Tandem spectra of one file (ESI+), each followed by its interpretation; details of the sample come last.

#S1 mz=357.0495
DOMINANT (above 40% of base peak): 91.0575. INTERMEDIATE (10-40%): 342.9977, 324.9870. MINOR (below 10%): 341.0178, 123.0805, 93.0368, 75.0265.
Formula candidates: C15H18ClN2O2S2+ (73% of fragment height). Retention 8.1 min.

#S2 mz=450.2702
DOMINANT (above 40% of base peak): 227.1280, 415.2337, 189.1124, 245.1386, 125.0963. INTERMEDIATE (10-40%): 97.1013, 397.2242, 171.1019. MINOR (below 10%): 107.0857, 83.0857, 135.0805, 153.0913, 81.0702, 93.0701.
Best ion formula, uncertain: C21H40NO9+. Retention 8.1 min.
Peaks:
- 81.0702: C6H9+
- 83.0857: C6H11+
- 97.1013: C7H13+
- 107.0857: C8H11+
- 125.0963: C8H13O+
- 135.0805: C9H11O+
- 153.0913: C9H13O2+
- 171.1019: C9H15O3+
- 189.1124: C9H17O4+
- 227.1280: C12H19O4+
- 245.1386: C12H21O5+
- 415.2337: C21H35O8+ loss of H2O + NH3

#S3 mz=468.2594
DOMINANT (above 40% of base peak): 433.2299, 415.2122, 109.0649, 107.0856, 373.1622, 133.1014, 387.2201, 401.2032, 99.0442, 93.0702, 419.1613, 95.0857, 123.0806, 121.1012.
Composition C24H38NO8+; not identified further. Retention 8.1 min.
Peaks:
- 93.0702: C7H9+
- 95.0857: C7H11+
- 99.0442: C5H7O2+
- 107.0856: C8H11+
- 109.0649: C7H9O+
- 121.1012: C9H13+
- 123.0806: C8H11O+
- 133.1014: C10H13+
- 401.2032: C19H31NO8+•
- 415.2122: C24H31O6+ loss of 2 H2O + NH3

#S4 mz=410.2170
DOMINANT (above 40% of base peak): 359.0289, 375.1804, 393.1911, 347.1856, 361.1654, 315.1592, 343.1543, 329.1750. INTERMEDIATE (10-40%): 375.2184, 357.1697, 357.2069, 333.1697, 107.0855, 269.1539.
C21H32NO7+; most likely C21H28O7 as [M+NH4]+. No structure assigned. Retention 8.2 min.
Peaks:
- 107.0855: C8H11+
- 269.1539: C18H21O2+
- 315.1592: C19H23O4+ loss of C2H9NO3
- 329.1750: C20H25O4+ loss of CH7NO3
- 333.1697: C19H25O5+ loss of C2H7NO2
- 343.1543: C20H23O5+ loss of CH9NO2
- 347.1856: C20H27O5+ loss of CH5NO2
- 357.1697: C21H25O5+ loss of 2 H2O + NH3
- 361.1654: C20H25O6+ loss of CH7NO
- 375.1804: C21H27O6+ loss of H2O + NH3
- 393.1911: C21H29O7+ loss of NH3

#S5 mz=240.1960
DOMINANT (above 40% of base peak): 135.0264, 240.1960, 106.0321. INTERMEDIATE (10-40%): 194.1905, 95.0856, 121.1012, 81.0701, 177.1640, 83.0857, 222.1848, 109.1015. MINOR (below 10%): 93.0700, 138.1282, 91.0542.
Composition C14H26NO2+; not identified further. This scan alone may not settle the call. Retention 8.2 min.

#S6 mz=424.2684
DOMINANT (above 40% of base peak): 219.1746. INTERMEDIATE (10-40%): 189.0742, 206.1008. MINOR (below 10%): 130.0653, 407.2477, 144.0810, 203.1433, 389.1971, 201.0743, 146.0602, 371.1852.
Best ion formula, uncertain: C21H39NNaO6+. This ion alone may not settle the call. Retention 8.3 min.
Peaks:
- 130.0653: C9H8N+
- 144.0810: C10H10N+
- 189.0742: C6H14NaO5+
- 219.1746: C15H23O+

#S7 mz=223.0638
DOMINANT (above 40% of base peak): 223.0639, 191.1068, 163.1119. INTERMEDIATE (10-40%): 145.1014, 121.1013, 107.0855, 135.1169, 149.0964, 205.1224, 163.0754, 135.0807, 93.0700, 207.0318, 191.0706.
Fragments with one fitting formula: 135.0807 C9H11O+, 107.0855 C8H11+, 93.0700 C7H9+. Retention 8.3 min.

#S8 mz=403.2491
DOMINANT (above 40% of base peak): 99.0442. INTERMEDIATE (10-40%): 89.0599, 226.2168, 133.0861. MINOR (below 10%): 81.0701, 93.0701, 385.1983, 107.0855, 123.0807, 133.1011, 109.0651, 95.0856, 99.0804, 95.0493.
Formula candidates: C24H35O5+ (89% of fragment height). Under C24H35O5+: fragment formulas: 133.1011 C10H13+, 123.0807 C8H11O+, 109.0651 C7H9O+, 107.0855 C8H11+, 99.0804 C6H11O+, 99.0442 C5H7O2+, 95.0856 C7H11+, 95.0493 C6H7O+, 93.0701 C7H9+, 81.0701 C6H9+. Retention 8.5 min.

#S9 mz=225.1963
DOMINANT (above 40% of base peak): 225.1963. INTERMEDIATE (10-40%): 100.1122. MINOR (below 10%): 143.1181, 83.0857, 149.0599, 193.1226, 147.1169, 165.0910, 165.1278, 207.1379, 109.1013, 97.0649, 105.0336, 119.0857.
[M+H]+ of C13H24N2O, probably Dicyclohexylurea, O=C(NC1CCCCC1)NC1CCCCC1. Likely class: Organic carbonic acids and derivatives. Retention 8.6 min.
Ranked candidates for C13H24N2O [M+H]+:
- Dicyclohexylurea, O=C(NC1CCCCC1)NC1CCCCC1, p=0.71
- something else, p=0.29
Peaks:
- 83.0857: C6H11+
- 100.1122: C6H14N+
- 143.1181: C7H15N2O+ loss of C6H10
- 147.1169: C11H15+ loss of C2H10N2O
- 225.1963: C13H25N2O+ precursor

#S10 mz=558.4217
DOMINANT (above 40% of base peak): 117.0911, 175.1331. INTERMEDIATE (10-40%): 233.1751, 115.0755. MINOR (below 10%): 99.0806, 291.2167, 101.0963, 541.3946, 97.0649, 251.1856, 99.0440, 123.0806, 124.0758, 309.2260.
Tentatively PPG (9), CC(O)COC(C)COC(C)COC(C)COC(C)COC(C)COC(C)COC(C)COC(C)CO (C27H56O10, [M+NH4]+). Likely class: Organooxygen compounds. Retention 8.6 min.
Ranked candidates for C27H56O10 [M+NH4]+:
- PPG (9), CC(O)COC(C)COC(C)COC(C)COC(C)COC(C)COC(C)COC(C)COC(C)CO, p=0.66
- something else, p=0.34
Peaks:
- 99.0806: C6H11O+
- 115.0755: C6H11O2+
- 117.0911: C6H13O2+
- 175.1331: C9H19O3+
- 233.1751: C12H25O4+

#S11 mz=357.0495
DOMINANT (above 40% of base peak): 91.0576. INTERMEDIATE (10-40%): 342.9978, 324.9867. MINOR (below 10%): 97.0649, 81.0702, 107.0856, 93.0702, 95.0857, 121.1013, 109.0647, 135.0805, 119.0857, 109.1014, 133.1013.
Formula candidates: C15H18ClN2O2S2+ (83% of fragment height). The first would be C15H17ClN2O2S2 as [M+H]+. Under C15H18ClN2O2S2+: peaks explained: 135.0805 C9H11O+, 133.1013 C10H13+, 121.1013 C9H13+, 119.0857 C9H11+, 109.1014 C8H13+, 109.0647 C7H9O+, 107.0856 C8H11+, 97.0649 C6H9O+, 95.0857 C7H11+, 93.0702 C7H9+, 91.0576 C4H11S+, 81.0702 C6H9+. Retention 8.7 min.

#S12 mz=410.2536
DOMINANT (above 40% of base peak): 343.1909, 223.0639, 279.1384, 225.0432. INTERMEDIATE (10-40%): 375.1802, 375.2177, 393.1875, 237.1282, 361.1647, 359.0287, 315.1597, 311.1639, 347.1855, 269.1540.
C22H36NO6+; most likely C22H32O6 as [M+NH4]+. No structure assigned. Retention 8.8 min.
Ranked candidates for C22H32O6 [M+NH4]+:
- Nigakilactone B, COC1=CC(C)C2CC3OC(=O)CC4C(C)C(OC)C(O)C(C2(C)C1=O)C34C, p=0.25
- something else, p=0.75
Peaks:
- 279.1384: C19H19O2+
- 311.1639: C20H23O3+ loss of C2H13NO3
- 315.1597: C19H23O4+ loss of C3H13NO2
- 343.1909: C21H27O4+ loss of CH9NO2
- 347.1855: C20H27O5+ loss of C2H9NO
- 375.2177: C22H31O5+ loss of H2O + NH3

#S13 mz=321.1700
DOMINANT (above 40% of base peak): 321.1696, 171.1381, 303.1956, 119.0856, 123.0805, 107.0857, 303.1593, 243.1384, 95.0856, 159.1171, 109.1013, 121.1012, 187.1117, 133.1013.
C18H25O5+; most likely C18H24O5 as [M+H]+. No structure assigned. Retention 8.8 min.
Peaks:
- 95.0856: C7H11+
- 107.0857: C8H11+
- 109.1013: C8H13+
- 119.0856: C9H11+
- 121.1012: C9H13+
- 123.0805: C8H11O+
- 133.1013: C10H13+
- 159.1171: C12H15+
- 171.1381: C10H19O2+
- 187.1117: C13H15O+
- 243.1384: C16H19O2+ loss of C2H6O3
- 303.1593: C18H23O4+ loss of H2O
- 321.1696: C18H25O5+ precursor

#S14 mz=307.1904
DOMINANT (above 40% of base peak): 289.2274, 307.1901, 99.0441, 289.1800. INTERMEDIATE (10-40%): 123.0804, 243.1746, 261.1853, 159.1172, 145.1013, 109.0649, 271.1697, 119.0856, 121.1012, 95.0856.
Composition C18H27O4+; not identified further. Retention 8.9 min.
Peaks:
- 95.0856: C7H11+
- 99.0441: C5H7O2+
- 109.0649: C7H9O+
- 119.0856: C9H11+
- 121.1012: C9H13+
- 123.0804: C8H11O+
- 145.1013: C11H13+
- 159.1172: C12H15+
- 243.1746: C17H23O+ loss of CH2O2 + H2O
- 261.1853: C17H25O2+ loss of CH2O2
- 271.1697: C18H23O2+ loss of 2 H2O
- 289.1800: C18H25O3+ loss of H2O
- 307.1901: C18H27O4+ precursor

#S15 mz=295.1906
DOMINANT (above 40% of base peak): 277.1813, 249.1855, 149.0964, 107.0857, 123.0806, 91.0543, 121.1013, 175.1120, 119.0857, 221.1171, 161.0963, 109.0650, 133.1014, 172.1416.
Composition C17H27O4+; not identified further. Retention 8.9 min.
Peaks:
- 91.0543: C7H7+
- 107.0857: C8H11+
- 109.0650: C7H9O+
- 119.0857: C9H11+
- 121.1013: C9H13+
- 123.0806: C8H11O+
- 133.1014: C10H13+
- 149.0964: C10H13O+
- 161.0963: C11H13O+
- 175.1120: C12H15O+
- 221.1171: C13H17O3+ loss of C4H10O
- 249.1855: C16H25O2+ loss of CH2O2

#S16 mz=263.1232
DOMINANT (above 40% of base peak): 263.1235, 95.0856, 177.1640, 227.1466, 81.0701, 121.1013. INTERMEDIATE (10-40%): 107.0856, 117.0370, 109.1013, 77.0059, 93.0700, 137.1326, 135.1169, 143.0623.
Best ion formula, uncertain: C13H24ClOS+. Retention 8.9 min.
Peaks:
- 77.0059: C2H5OS+
- 81.0701: C6H9+
- 93.0700: C7H9+
- 95.0856: C7H11+
- 107.0856: C8H11+
- 109.1013: C8H13+
- 117.0370: C5H9OS+
- 121.1013: C9H13+
- 135.1169: C10H15+
- 137.1326: C10H17+
- 143.0623: C8H12Cl+
- 177.1640: C13H21+ loss of H3ClOS
- 227.1466: C13H23OS+ loss of HCl
- 263.1235: C13H24ClOS+ precursor

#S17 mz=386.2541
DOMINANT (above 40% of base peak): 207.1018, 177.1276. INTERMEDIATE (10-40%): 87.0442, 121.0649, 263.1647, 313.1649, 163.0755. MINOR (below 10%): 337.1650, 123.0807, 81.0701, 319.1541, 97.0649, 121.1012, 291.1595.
[M+NH4]+ of C20H32O6, probably Cc1cc(CCC(=O)OCCOCCOCCO)cc(C(C)(C)C)c1O. Retention 8.9 min.
Ranked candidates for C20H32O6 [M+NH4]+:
- Cc1cc(CCC(=O)OCCOCCOCCO)cc(C(C)(C)C)c1O, p=0.76
- something else, p=0.24
Peaks:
- 81.0701: C6H9+
- 87.0442: C4H7O2+
- 97.0649: C6H9O+
- 121.0649: C8H9O+
- 121.1012: C9H13+
- 123.0807: C8H11O+
- 163.0755: C10H11O2+
- 177.1276: C12H17O+
- 207.1018: C12H15O3+
- 291.1595: C17H23O4+ loss of C3H13NO2
- 313.1649: C16H25O6+ loss of C4H11N

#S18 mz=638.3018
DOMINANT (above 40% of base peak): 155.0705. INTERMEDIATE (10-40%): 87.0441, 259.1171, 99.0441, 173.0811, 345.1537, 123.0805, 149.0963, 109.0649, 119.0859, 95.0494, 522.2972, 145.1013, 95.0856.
Tentatively CC(O)CC(=O)OC(C)CC(=O)OC(C)CC(=O)OC(C)CC(=O)OC(C)CC(=O)OC(C)CC(=O)OC(C)CC(=O)O (C28H44O15, [M+NH4]+). This scan alone may not settle the call. Retention 9.0 min.
Ranked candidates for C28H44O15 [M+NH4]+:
- CC(O)CC(=O)OC(C)CC(=O)OC(C)CC(=O)OC(C)CC(=O)OC(C)CC(=O)OC(C)CC(=O)OC(C)CC(=O)O, p=0.64
- something else, p=0.36
Peaks:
- 87.0441: C4H7O2+
- 95.0494: C6H7O+
- 95.0856: C7H11+
- 99.0441: C5H7O2+
- 109.0649: C7H9O+
- 119.0859: C9H11+
- 123.0805: C8H11O+
- 145.1013: C11H13+
- 149.0963: C10H13O+
- 155.0705: C8H11O3+
- 173.0811: C8H13O4+
- 259.1171: C12H19O6+
- 345.1537: C16H25O8+

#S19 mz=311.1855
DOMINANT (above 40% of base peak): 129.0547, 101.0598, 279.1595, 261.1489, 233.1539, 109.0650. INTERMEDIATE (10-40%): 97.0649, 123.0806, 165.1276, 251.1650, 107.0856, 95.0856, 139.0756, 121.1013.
C17H27O5+; most likely C17H26O5 as [M+H]+. No structure assigned. Retention 9.0 min.
Peaks:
- 95.0856: C7H11+
- 97.0649: C6H9O+
- 101.0598: C5H9O2+
- 107.0856: C8H11+
- 109.0650: C7H9O+
- 121.1013: C9H13+
- 123.0806: C8H11O+
- 129.0547: C6H9O3+
- 139.0756: C8H11O2+
- 165.1276: C11H17O+
- 233.1539: C15H21O2+ loss of C2H6O3
- 251.1650: C15H23O3+ loss of C2H4O2
- 261.1489: C16H21O3+ loss of CH6O2
- 279.1595: C16H23O4+ loss of CH4O

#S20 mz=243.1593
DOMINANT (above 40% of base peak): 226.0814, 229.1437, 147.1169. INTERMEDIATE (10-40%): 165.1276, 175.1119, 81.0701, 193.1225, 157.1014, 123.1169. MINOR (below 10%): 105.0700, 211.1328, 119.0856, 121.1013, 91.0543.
C13H23O4+; most likely C13H22O4 as [M+H]+. No structure assigned. Retention 9.0 min.
Peaks:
- 81.0701: C6H9+
- 91.0543: C7H7+
- 105.0700: C8H9+
- 119.0856: C9H11+
- 121.1013: C9H13+
- 123.1169: C9H15+
- 147.1169: C11H15+ loss of C2H8O4
- 157.1014: C12H13+ loss of CH10O4
- 165.1276: C11H17O+ loss of C2H6O3
- 175.1119: C12H15O+ loss of CH8O3
- 193.1225: C12H17O2+ loss of CH6O2
- 211.1328: C12H19O3+ loss of CH4O
- 229.1437: C12H21O4+ loss of CH2

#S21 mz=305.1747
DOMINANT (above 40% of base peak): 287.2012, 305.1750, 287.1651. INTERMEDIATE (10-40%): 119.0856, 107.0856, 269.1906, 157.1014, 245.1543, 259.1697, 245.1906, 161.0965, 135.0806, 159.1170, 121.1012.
Composition C18H25O4+; not identified further. Retention 9.0 min.
Peaks:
- 107.0856: C8H11+
- 119.0856: C9H11+
- 121.1012: C9H13+
- 135.0806: C9H11O+
- 157.1014: C12H13+
- 159.1170: C12H15+
- 161.0965: C11H13O+
- 245.1543: C16H21O2+ loss of C2H4O2
- 259.1697: C17H23O2+ loss of CH2O2
- 287.1651: C18H23O3+ loss of H2O
- 305.1750: C18H25O4+ precursor

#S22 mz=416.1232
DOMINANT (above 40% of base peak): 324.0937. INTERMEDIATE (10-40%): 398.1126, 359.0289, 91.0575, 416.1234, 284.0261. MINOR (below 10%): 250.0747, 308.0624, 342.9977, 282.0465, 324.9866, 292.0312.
Neutral losses: H2O to 398.1126. Retention 9.1 min.

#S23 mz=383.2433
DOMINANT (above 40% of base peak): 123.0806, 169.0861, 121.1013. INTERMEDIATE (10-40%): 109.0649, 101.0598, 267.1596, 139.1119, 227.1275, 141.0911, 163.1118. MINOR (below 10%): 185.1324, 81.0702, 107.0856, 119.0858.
C21H35O6+; most likely C21H34O6 as [M+H]+. No structure assigned. Retention 9.1 min.
Peaks:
- 81.0702: C6H9+
- 101.0598: C5H9O2+
- 107.0856: C8H11+
- 109.0649: C7H9O+
- 119.0858: C9H11+
- 121.1013: C9H13+
- 123.0806: C8H11O+
- 139.1119: C9H15O+
- 141.0911: C8H13O2+
- 163.1118: C11H15O+
- 169.0861: C9H13O3+
- 185.1324: C14H17+
- 227.1275: C12H19O4+
- 267.1596: C15H23O4+

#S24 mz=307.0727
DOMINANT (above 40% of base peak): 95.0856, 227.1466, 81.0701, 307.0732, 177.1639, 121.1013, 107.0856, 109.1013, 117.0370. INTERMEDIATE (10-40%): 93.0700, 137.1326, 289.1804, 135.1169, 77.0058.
Fragments with one fitting formula: 121.1013 C9H13+, 109.1013 C8H13+, 107.0856 C8H11+, 95.0856 C7H11+, 93.0700 C7H9+, 81.0701 C6H9+. Retention 9.2 min.

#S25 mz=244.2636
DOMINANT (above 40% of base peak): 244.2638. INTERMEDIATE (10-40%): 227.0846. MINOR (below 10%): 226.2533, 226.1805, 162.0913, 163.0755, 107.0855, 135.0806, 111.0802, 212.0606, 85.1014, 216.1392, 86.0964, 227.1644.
Best ion formula, uncertain: C15H34NO+. Retention 9.2 min.

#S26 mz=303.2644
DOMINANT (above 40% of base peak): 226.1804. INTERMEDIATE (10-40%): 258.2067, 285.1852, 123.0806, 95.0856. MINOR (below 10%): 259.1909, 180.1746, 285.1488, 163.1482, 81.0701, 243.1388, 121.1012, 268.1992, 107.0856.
Best ion formula, uncertain: C16H35N2O3+. Retention 9.2 min.
Peaks:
- 81.0701: C6H9+
- 95.0856: C7H11+
- 107.0856: C8H11+
- 121.1012: C9H13+
- 123.0806: C8H11O+
- 163.1482: C12H19+
- 226.1804: C13H24NO2+ loss of C3H11NO
- 258.2067: C14H28NO3+ loss of C2H7N

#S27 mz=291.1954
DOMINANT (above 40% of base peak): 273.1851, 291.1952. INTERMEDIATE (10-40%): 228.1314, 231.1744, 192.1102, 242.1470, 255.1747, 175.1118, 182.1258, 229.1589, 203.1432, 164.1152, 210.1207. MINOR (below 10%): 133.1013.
C18H27O3+; most likely C18H26O3 as [M+H]+. No structure assigned. Retention 9.2 min.
Peaks:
- 133.1013: C10H13+
- 175.1118: C12H15O+
- 203.1432: C14H19O+ loss of C4H8O2
- 229.1589: C16H21O+ loss of C2H6O2
- 231.1744: C16H23O+ loss of C2H4O2
- 255.1747: C18H23O+ loss of 2 H2O
- 273.1851: C18H25O2+ loss of H2O
- 291.1952: C18H27O3+ precursor

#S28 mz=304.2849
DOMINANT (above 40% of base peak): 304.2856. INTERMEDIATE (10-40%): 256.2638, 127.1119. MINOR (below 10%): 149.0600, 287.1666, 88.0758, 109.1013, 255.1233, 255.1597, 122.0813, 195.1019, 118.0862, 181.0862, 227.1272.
Best ion formula, uncertain: C17H38NO3+. Retention 9.2 min.
Peaks:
- 88.0758: C4H10NO+
- 109.1013: C8H13+
- 118.0862: C5H12NO2+
- 122.0813: C4H12NO3+
- 127.1119: C8H15O+
- 256.2638: C16H34NO+ loss of CH4O2
- 304.2856: C17H38NO3+ precursor

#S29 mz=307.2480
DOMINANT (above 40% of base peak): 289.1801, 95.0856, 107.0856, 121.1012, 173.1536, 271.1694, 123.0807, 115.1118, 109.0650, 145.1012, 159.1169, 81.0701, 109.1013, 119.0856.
C16H35O5+; most likely C16H34O5 as [M+H]+. No structure assigned. Likely class: Organooxygen compounds. Retention 9.3 min.
Ranked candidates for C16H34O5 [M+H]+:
- CCCCOCC(C)OCC(C)OCC(C)OCC(C)O, p=0.09
- 2-[2-[2-(2-butoxypropoxy)propoxy]propoxy]propan-1-ol, CCCCOC(C)COC(C)COC(C)COC(C)CO, p=0.03
- something else, p=0.88
Peaks:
- 81.0701: C6H9+
- 95.0856: C7H11+
- 107.0856: C8H11+
- 109.0650: C7H9O+
- 109.1013: C8H13+
- 115.1118: C7H15O+
- 119.0856: C9H11+
- 121.1012: C9H13+
- 123.0807: C8H11O+
- 145.1012: C11H13+
- 159.1169: C12H15+
- 173.1536: C10H21O2+

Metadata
Source given for the study: environmental samples
Mass spectrometer: Q Exactive
Preparation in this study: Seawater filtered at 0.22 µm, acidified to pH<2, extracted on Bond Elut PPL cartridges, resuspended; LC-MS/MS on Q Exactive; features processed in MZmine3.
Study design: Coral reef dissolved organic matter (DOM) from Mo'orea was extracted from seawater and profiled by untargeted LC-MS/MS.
Method: Q Exactive LC-MS/MS, PPL extract
Setting: coral reef, Mo'orea
Material: seawater DOM (PPL extract)
Dataset: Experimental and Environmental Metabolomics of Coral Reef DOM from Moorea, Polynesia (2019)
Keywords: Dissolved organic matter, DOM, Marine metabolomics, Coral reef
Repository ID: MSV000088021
